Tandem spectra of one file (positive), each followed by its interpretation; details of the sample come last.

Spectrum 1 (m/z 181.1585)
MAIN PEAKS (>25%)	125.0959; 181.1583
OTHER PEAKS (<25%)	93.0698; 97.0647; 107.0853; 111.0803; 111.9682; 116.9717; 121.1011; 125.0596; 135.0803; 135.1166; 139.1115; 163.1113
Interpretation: Likely formula C12H20O ([M+H]+, ion C12H21O+). Retention time: 588 s.
Peaks:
- 181.1583 C12H21O+ (precursor)
- 139.1115 C9H15O+ (loss of C3H6)
- 135.1166 C10H15+ (loss of C2H6O)
- 125.0959 C8H13O+ (loss of C4H8)
- 111.0803 C7H11O+ (loss of C5H10)
- 107.0853 C8H11+ (loss of C4H10O)
- 97.0647 C6H9O+ (loss of C6H12)
- 93.0698 C7H9+ (loss of C5H12O)

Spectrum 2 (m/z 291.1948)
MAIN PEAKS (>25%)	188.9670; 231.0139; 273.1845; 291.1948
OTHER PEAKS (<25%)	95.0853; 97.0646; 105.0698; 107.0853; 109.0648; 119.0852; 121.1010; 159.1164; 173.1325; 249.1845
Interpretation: Composition C18H27O3+; not identified further. Retention time: 590 s.
Peaks:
- 291.1948 C18H27O3+ (precursor)
- 273.1845 C18H25O2+ (loss of H2O)
- 249.1845 C16H25O2+ (loss of C2H2O)
- 173.1325 C13H17+
- 159.1164 C12H15+
- 119.0852 C9H11+
- 109.0648 C7H9O+
- 107.0853 C8H11+
- 105.0698 C8H9+
- 97.0646 C6H9O+
- 95.0853 C7H11+

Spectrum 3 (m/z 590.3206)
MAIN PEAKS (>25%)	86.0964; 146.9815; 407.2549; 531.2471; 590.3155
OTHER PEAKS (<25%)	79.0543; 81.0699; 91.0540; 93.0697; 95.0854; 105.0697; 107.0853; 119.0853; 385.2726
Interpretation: A weak lead: LPC 22:6, C30H50NO7P, [M+Na]+. Retention time: 595 s.
Peaks:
- 590.3155 C30H50NNaO7P+ (precursor)
- 531.2471 C27H41NaO7P+ (loss of C3H9N)
- 385.2726 C25H37O3+
- 146.9815 C2H5NaO4P+
- 119.0853 C9H11+
- 107.0853 C8H11+
- 105.0697 C8H9+
- 95.0854 C7H11+
- 93.0697 C7H9+
- 91.0540 C7H7+
- 86.0964 C5H12N+
- 81.0699 C6H9+
- 79.0543 C6H7+

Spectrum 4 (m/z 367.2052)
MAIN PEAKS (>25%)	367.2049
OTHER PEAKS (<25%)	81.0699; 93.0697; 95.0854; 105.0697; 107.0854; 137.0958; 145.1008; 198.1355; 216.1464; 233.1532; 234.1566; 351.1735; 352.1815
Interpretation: Fragments with one fitting formula: 137.0958 C9H13O+, 107.0854 C8H11+, 105.0697 C8H9+, 95.0854 C7H11+, 93.0697 C7H9+, 81.0699 C6H9+. Retention time: 597 s.

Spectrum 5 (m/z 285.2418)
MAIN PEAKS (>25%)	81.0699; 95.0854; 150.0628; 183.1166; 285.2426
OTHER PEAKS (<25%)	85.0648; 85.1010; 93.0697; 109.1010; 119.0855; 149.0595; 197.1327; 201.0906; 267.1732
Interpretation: Composition C17H33O3+; not identified further. A better scan would help confirm this. Retention time: 597 s.

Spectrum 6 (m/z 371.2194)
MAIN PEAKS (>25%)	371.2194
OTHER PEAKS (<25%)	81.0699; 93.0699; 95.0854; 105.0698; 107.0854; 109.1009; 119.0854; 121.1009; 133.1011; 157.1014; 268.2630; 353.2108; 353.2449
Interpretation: Likely formula C21H32O4 ([M+Na]+, ion C21H32NaO4+). Retention time: 599 s.
Peaks:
- 371.2194 C21H32NaO4+ (precursor)
- 157.1014 C12H13+
- 119.0854 C9H11+
- 109.1009 C8H13+
- 107.0854 C8H11+
- 105.0698 C8H9+
- 95.0854 C7H11+
- 93.0699 C7H9+
- 81.0699 C6H9+

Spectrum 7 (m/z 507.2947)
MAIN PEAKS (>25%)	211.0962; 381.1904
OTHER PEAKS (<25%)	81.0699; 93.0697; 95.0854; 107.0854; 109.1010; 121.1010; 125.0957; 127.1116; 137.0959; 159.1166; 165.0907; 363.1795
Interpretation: Best ion formula, uncertain: C28H43O8+. Retention time: 602 s.
Peaks:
- 381.1904 C20H29O7+
- 363.1795 C20H27O6+
- 211.0962 C11H15O4+
- 165.0907 C10H13O2+
- 159.1166 C12H15+
- 137.0959 C9H13O+
- 127.1116 C8H15O+
- 125.0957 C8H13O+
- 109.1010 C8H13+
- 107.0854 C8H11+
- 95.0854 C7H11+
- 93.0697 C7H9+
- 81.0699 C6H9+

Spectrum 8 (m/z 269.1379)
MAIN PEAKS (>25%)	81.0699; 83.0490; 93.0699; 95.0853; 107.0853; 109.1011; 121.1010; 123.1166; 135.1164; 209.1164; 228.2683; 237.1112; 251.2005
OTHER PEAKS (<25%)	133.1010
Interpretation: Likely formula C14H20O5 ([M+H]+, ion C14H21O5+). Retention time: 605 s.
Peaks:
- 237.1112 C13H17O4+ (loss of CH4O)
- 209.1164 C12H17O3+ (loss of C2H4O2)
- 135.1164 C10H15+
- 123.1166 C9H15+
- 109.1011 C8H13+
- 107.0853 C8H11+
- 95.0853 C7H11+
- 93.0699 C7H9+
- 83.0490 C5H7O+
- 81.0699 C6H9+

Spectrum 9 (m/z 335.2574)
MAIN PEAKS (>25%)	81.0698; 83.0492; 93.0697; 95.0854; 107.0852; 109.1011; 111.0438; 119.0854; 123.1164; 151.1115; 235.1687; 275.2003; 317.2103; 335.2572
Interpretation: Composition C21H35O3+; not identified further. May be an in-source fragment. Retention time: 606 s.
Peaks:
- 335.2572 C21H35O3+ (precursor)
- 275.2003 C18H27O2+ (loss of C3H8O)
- 235.1687 C15H23O2+
- 151.1115 C10H15O+
- 123.1164 C9H15+
- 119.0854 C9H11+
- 111.0438 C6H7O2+
- 109.1011 C8H13+
- 107.0852 C8H11+
- 95.0854 C7H11+
- 93.0697 C7H9+
- 83.0492 C5H7O+
- 81.0698 C6H9+

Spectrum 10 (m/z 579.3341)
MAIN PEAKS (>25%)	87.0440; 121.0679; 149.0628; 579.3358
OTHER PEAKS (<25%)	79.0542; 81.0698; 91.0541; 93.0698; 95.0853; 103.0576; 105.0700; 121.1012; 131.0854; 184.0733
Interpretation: Ranked ion formulas (unconfirmed): C32H51O7S+ (97% of fragment height). Under C32H51O7S+: assigned ions: 149.0628 C6H13O2S+, 131.0854 C10H11+, 121.0679 C5H13OS+, 105.0700 C8H9+, 103.0576 C5H11S+, 95.0853 C7H11+, 93.0698 C7H9+, 91.0541 C7H7+, 87.0440 C4H7O2+, 81.0698 C6H9+, 79.0542 C6H7+. Retention time: 607 s.

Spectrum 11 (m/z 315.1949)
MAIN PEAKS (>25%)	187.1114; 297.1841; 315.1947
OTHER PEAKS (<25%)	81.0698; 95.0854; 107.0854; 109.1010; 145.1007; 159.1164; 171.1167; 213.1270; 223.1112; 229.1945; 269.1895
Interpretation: [M+H]+ of C20H26O3; a weak lead is CC(C)c1ccc2c(c1)C(=O)CC1C(C)(C(=O)O)CCCC21C or something close to it. Class: Prenol lipids. Retention time: 607 s.
Peaks:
- 315.1947 C20H27O3+ (precursor)
- 297.1841 C20H25O2+ (loss of H2O)
- 269.1895 C19H25O+ (loss of CH2O2)
- 229.1945 C17H25+ (loss of C3H2O3)
- 213.1270 C15H17O+
- 187.1114 C13H15O+
- 171.1167 C13H15+
- 159.1164 C12H15+
- 109.1010 C8H13+
- 107.0854 C8H11+
- 95.0854 C7H11+
- 81.0698 C6H9+
Structure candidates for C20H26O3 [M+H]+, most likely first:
- CC(C)c1ccc2c(c1)C(=O)CC1C(C)(C(=O)O)CCCC21C: 15%
- not listed: 85%

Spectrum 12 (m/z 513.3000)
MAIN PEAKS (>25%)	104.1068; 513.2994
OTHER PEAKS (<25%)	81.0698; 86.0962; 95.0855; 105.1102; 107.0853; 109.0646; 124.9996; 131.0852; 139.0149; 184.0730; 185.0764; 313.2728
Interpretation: Fragments with one fitting formula: 104.1068 C5H14NO+, 95.0855 C7H11+, 86.0962 C5H12N+, 81.0698 C6H9+. Retention time: 608 s.

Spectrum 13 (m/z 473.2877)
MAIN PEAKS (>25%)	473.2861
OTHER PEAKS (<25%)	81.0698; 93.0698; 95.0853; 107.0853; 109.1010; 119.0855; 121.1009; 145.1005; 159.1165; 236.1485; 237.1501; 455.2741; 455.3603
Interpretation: Best ion formula, uncertain: C26H42NaO6+. Another ion of the same compound would help confirm this. Retention time: 608 s.
Peaks:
- 473.2861 C26H42NaO6+ (precursor)
- 159.1165 C12H15+
- 119.0855 C9H11+
- 109.1010 C8H13+
- 107.0853 C8H11+
- 95.0853 C7H11+
- 93.0698 C7H9+
- 81.0698 C6H9+

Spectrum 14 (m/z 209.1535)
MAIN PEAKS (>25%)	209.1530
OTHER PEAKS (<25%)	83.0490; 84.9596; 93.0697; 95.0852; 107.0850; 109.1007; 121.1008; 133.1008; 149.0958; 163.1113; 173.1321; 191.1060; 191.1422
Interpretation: Composition C13H21O2+; not identified further. Retention time: 609 s.
Peaks:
- 209.1530 C13H21O2+ (precursor)
- 191.1422 C13H19O+ (loss of H2O)
- 173.1321 C13H17+ (loss of 2 H2O)
- 163.1113 C11H15O+ (loss of C2H6O)
- 149.0958 C10H13O+ (loss of C3H8O)
- 109.1007 C8H13+
- 107.0850 C8H11+
- 95.0852 C7H11+
- 93.0697 C7H9+
- 83.0490 C5H7O+

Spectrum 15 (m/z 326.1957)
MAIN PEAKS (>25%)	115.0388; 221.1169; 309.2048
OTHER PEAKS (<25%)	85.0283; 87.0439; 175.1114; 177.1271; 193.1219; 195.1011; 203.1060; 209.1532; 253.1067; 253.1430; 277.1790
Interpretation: Best ion formula, uncertain: C17H28NO5+. Retention time: 615 s.
Peaks:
- 253.1430 C14H21O4+ (loss of C3H7NO)
- 253.1067 C13H17O5+ (loss of C4H11N)
- 221.1169 C13H17O3+
- 209.1532 C13H21O2+
- 195.1011 C11H15O3+
- 193.1219 C12H17O2+
- 177.1271 C12H17O+
- 175.1114 C12H15O+
- 115.0388 C5H7O3+
- 87.0439 C4H7O2+
- 85.0283 C4H5O2+

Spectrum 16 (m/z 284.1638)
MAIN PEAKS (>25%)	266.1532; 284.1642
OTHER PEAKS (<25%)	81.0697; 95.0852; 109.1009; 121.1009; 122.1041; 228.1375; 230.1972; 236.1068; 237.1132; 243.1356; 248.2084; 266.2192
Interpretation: Likely formula C18H21NO2 ([M+H]+, ion C18H22NO2+). Retention time: 616 s.
Peaks:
- 284.1642 C18H22NO2+ (precursor)
- 266.1532 C18H20NO+ (loss of H2O)
- 236.1068 C16H14NO+ (loss of C2H8O)
- 228.1375 C15H18NO+ (loss of C3H4O)
- 109.1009 C8H13+
- 95.0852 C7H11+
- 81.0697 C6H9+

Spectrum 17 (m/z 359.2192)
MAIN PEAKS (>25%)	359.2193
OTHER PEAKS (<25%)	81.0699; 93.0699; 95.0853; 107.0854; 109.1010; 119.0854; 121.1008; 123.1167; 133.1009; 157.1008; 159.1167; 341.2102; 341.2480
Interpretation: Best ion formula, uncertain: C20H32NaO4+. Retention time: 619 s.
Peaks:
- 359.2193 C20H32NaO4+ (precursor)
- 159.1167 C12H15+
- 157.1008 C12H13+
- 123.1167 C9H15+
- 119.0854 C9H11+
- 109.1010 C8H13+
- 107.0854 C8H11+
- 95.0853 C7H11+
- 93.0699 C7H9+
- 81.0699 C6H9+

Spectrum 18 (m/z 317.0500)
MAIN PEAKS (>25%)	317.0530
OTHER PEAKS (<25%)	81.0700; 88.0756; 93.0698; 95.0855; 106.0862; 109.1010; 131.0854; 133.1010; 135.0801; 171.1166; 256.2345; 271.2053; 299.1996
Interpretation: Fragments with one fitting formula: 109.1010 C8H13+, 106.0862 C4H12NO2+, 95.0855 C7H11+, 93.0698 C7H9+, 88.0756 C4H10NO+, 81.0700 C6H9+. Retention time: 620 s.

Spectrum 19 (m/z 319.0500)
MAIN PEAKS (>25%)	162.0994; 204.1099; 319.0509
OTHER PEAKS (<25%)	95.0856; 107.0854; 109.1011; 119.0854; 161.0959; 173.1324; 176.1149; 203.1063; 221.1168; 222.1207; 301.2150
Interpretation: Fragments with one fitting formula: 119.0854 C9H11+, 109.1011 C8H13+, 107.0854 C8H11+, 95.0856 C7H11+. Retention time: 620 s.

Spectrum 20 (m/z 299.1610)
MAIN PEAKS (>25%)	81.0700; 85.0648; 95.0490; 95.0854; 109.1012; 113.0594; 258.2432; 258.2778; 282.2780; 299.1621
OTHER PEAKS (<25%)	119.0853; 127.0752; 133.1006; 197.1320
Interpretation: [M+H]+ of C12H27O6P; probably Bis(2-butoxyethyl) hydrogen phosphate, CCCCOCCOP(=O)(O)OCCOCCCC or a near isomer. Class: Organic phosphoric acids and derivatives. A better scan would help confirm this. Retention time: 622 s.
Peaks:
- 299.1621 C12H28O6P+ (precursor)
- 127.0752 C7H11O2+
- 119.0853 C9H11+
- 113.0594 C6H9O2+
- 109.1012 C8H13+
- 95.0854 C7H11+
- 95.0490 C6H7O+
- 85.0648 C5H9O+
- 81.0700 C6H9+
Structure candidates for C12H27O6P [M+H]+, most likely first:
- Bis(2-butoxyethyl) hydrogen phosphate, CCCCOCCOP(=O)(O)OCCOCCCC: 25%
- not listed: 75%

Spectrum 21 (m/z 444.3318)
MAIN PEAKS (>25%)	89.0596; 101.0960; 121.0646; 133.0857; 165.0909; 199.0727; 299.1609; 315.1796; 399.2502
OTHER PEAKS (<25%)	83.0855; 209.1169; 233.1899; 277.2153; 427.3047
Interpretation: Composition C24H46NO6+; not identified further. Class: Benzene and substituted derivatives. Retention time: 623 s.
Peaks:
- 427.3047 C24H43O6+ (loss of NH3)
- 315.1796 C16H27O6+
- 233.1899 C16H25O+
- 209.1169 C12H17O3+
- 165.0909 C10H13O2+
- 121.0646 C8H9O+
- 101.0960 C6H13O+
- 83.0855 C6H11+

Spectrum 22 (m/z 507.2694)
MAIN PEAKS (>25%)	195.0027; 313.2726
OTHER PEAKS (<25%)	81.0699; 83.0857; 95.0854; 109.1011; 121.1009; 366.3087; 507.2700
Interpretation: Likely the lipid LPG 16:0 (C22H45O9P, [M+Na]+). Retention time: 624 s.
Peaks:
- 507.2700 C22H45NaO9P+ (precursor)
- 313.2726 C19H37O3+
- 195.0027 C3H9NaO6P+
- 109.1011 C8H13+
- 95.0854 C7H11+
- 83.0857 C6H11+
- 81.0699 C6H9+

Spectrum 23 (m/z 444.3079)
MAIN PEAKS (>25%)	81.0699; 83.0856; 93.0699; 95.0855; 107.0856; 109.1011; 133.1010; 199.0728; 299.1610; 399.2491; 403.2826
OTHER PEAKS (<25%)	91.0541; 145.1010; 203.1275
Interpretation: Best ion formula, uncertain: C20H47NO7P+. A better scan would help confirm this. Retention time: 625 s.
Peaks:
- 399.2491 C18H40O7P+ (loss of C2H7N)
- 299.1610 C12H28O6P+
- 203.1275 C10H19O4+
- 199.0728 C6H16O5P+
- 109.1011 C8H13+
- 107.0856 C8H11+
- 95.0855 C7H11+
- 93.0699 C7H9+
- 91.0541 C7H7+
- 83.0856 C6H11+
- 81.0699 C6H9+

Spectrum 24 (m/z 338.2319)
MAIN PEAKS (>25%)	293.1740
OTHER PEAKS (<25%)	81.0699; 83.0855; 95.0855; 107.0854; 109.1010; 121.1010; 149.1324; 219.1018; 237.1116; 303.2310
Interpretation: Best ion formula, uncertain: C19H32NO4+. A better scan would help confirm this. Retention time: 626 s.
Peaks:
- 293.1740 C17H25O4+ (loss of C2H7N)
- 237.1116 C13H17O4+
- 149.1324 C11H17+
- 109.1010 C8H13+
- 107.0854 C8H11+
- 95.0855 C7H11+
- 83.0855 C6H11+
- 81.0699 C6H9+

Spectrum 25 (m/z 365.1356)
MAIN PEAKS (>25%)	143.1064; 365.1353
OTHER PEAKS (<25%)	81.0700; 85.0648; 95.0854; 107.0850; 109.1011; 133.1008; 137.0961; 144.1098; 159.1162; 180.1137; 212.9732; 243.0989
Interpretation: Likely formula C20H22O5 ([M+Na]+, ion C20H22NaO5+). Retention time: 627 s.
Peaks:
- 365.1353 C20H22NaO5+ (precursor)
- 243.0989 C13H16NaO3+
- 180.1137 C11H16O2+•
- 159.1162 C12H15+
- 143.1064 C8H15O2+
- 137.0961 C9H13O+
- 109.1011 C8H13+
- 107.0850 C8H11+
- 95.0854 C7H11+
- 85.0648 C5H9O+
- 81.0700 C6H9+

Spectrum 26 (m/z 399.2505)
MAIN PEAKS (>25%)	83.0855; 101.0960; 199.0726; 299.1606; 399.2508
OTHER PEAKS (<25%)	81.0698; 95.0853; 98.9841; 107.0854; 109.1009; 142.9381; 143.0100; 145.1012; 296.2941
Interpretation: [M+H]+ of C18H39O7P, probably Tri(butoxyethyl)phosphate, CCCCOCCOP(=O)(OCCOCCCC)OCCOCCCC. Class: Organic phosphoric acids and derivatives. Retention time: 629 s.
Peaks:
- 399.2508 C18H40O7P+ (precursor)
- 299.1606 C12H28O6P+
- 199.0726 C6H16O5P+
- 143.0100 C2H8O5P+
- 109.1009 C8H13+
- 107.0854 C8H11+
- 101.0960 C6H13O+
- 98.9841 H4O4P+
- 95.0853 C7H11+
- 83.0855 C6H11+
- 81.0698 C6H9+
Structure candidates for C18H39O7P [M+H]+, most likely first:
- Tri(butoxyethyl)phosphate, CCCCOCCOP(=O)(OCCOCCCC)OCCOCCCC: 88%
- not listed: 12%

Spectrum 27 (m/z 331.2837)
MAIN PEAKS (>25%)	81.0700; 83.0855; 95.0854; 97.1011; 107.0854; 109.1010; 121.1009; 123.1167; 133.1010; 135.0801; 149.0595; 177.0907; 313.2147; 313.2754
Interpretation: Likely formula C19H38O4 ([M+H]+, ion C19H39O4+). Retention time: 630 s.
Peaks:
- 135.0801 C9H11O+
- 123.1167 C9H15+
- 109.1010 C8H13+
- 107.0854 C8H11+
- 97.1011 C7H13+
- 95.0854 C7H11+
- 83.0855 C6H11+
- 81.0700 C6H9+

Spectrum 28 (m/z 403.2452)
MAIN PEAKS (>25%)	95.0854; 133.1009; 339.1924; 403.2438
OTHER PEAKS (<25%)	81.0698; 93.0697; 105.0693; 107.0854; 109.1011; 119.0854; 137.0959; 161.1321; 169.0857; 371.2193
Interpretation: Best ion formula, uncertain: C22H36NaO5+. Retention time: 631 s.
Peaks:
- 403.2438 C22H36NaO5+ (precursor)
- 371.2193 C21H32NaO4+ (loss of CH4O)
- 169.0857 C9H13O3+
- 161.1321 C12H17+
- 137.0959 C9H13O+
- 119.0854 C9H11+
- 109.1011 C8H13+
- 107.0854 C8H11+
- 105.0693 C8H9+
- 95.0854 C7H11+
- 93.0697 C7H9+
- 81.0698 C6H9+

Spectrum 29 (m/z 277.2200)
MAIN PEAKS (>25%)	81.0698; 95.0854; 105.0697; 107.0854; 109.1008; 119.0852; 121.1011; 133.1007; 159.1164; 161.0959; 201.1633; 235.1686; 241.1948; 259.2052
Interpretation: Unassigned. Retention time: 634 s.
